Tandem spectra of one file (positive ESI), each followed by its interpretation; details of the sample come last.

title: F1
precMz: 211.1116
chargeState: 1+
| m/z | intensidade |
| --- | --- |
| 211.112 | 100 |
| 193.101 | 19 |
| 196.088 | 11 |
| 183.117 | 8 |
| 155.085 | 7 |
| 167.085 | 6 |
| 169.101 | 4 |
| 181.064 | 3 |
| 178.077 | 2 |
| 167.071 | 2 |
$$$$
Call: Likely formula C15H14O ([M+H]+, ion C15H15O+). Retention time: 264 s.
Assigned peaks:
  155.085 C12H11+ loss of C3H4O
  167.085 C13H11+ loss of C2H4O
  169.101 C13H13+ loss of C2H2O
  178.077 C14H10+•
  181.064 C13H9O+ loss of C2H6
  183.117 C14H15+ loss of CO
  193.101 C15H13+ loss of H2O
  196.088 C14H12O+•
  211.112 C15H15O+ precursor

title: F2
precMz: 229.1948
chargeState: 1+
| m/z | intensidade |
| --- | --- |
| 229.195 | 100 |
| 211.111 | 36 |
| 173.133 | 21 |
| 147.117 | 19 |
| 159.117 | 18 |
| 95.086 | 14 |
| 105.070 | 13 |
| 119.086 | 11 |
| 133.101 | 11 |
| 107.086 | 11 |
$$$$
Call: Ion formula C17H25+; adduct and structure open. Retention time: 267 s.
Assigned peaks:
  95.086 C7H11+
  105.070 C8H9+
  107.086 C8H11+
  119.086 C9H11+
  133.101 C10H13+ loss of C7H12
  147.117 C11H15+ loss of C6H10
  159.117 C12H15+ loss of C5H10
  173.133 C13H17+ loss of C4H8
  229.195 C17H25+ precursor

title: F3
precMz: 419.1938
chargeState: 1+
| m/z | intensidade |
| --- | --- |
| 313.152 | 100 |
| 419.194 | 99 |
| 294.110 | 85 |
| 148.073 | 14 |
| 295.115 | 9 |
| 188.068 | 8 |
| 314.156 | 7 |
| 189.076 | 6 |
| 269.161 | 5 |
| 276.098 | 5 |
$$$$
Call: Likely formula C23H28N2O4 ([M+Na]+, ion C23H28N2NaO4+). A better scan would help confirm this. Retention time: 267 s.
Assigned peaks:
  148.073 C7H11NNaO+
  188.068 C9H11NNaO2+
  294.110 C16H17NNaO3+
  313.152 C16H22N2NaO3+
  419.194 C23H28N2NaO4+ precursor

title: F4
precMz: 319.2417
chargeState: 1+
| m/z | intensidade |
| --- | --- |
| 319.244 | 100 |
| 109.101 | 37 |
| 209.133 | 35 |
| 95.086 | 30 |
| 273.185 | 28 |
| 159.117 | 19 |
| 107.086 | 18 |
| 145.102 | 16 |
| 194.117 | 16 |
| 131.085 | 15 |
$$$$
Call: Tentative composition C24H31+. Retention time: 264 s.
Assigned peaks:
  95.086 C7H11+
  107.086 C8H11+
  109.101 C8H13+
  131.085 C10H11+
  145.102 C11H13+
  159.117 C12H15+
  209.133 C16H17+
  319.244 C24H31+ precursor

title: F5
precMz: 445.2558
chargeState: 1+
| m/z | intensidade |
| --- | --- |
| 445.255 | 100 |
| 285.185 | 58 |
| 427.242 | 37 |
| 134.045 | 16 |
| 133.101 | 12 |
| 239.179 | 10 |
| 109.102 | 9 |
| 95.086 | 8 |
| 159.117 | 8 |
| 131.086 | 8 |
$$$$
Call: Likely formula C24H38O6 ([M+Na]+, ion C24H38NaO6+). Retention time: 270 s.
Assigned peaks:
  95.086 C7H11+
  109.102 C8H13+
  131.086 C10H11+
  133.101 C10H13+
  159.117 C12H15+
  239.179 C18H23+
  285.185 C19H25O2+
  445.255 C24H38NaO6+ precursor

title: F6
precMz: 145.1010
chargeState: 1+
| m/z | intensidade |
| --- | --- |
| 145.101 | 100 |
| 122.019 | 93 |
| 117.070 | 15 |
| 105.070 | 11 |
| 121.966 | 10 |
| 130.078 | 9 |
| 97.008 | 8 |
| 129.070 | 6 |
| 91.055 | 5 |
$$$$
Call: Ion formula C11H13+; adduct and structure open. Retention time: 270 s.

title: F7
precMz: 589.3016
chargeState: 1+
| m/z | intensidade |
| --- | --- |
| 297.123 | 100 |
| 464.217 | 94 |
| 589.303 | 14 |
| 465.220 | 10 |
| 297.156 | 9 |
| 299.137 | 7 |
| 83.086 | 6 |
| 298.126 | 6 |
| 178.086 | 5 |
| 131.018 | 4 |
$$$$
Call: Likely formula C33H40N4O6 ([M+H]+, ion C33H41N4O6+). Retention time: 266 s.

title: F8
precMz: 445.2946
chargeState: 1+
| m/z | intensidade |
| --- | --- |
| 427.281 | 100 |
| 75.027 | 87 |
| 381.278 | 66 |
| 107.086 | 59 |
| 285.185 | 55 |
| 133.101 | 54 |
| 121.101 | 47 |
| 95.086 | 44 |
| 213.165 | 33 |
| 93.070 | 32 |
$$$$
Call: Ion formula C27H41O5+; adduct and structure open. Class: Steroids and steroid derivatives. Retention time: 269 s.
Assigned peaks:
  93.070 C7H9+
  95.086 C7H11+
  107.086 C8H11+
  121.101 C9H13+
  133.101 C10H13+
  213.165 C16H21+
  285.185 C19H25O2+

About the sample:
Species: Rattus norvegicus
MS platform: Q Exactive
Study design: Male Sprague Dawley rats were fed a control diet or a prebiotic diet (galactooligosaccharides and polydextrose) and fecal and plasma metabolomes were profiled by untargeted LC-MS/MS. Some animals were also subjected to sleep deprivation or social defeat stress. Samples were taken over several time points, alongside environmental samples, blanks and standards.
Strain: Sprague Dawley
Method: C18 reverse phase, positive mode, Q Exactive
Latitude and longitude as deposited: 42.06 N, 87.67 W
Time: time point 2
Treatment: control diet
Extract: methanol-water methanol-water (1:1)
Material: feces
Study: ONR Primary - Stool and Plasma
Accession: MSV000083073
